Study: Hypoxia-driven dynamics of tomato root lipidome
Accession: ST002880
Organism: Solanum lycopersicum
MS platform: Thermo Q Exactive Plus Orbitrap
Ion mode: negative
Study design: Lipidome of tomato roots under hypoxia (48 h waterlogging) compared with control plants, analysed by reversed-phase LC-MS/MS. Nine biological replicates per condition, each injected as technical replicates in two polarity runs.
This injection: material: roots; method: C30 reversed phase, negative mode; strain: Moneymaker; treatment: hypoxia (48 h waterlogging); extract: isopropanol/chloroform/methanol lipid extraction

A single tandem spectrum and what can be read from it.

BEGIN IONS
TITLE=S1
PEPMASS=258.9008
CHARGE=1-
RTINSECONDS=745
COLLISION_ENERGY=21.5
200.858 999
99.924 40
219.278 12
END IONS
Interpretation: Likely inorganic or metal-containing ion. This scan alone may not settle the call.
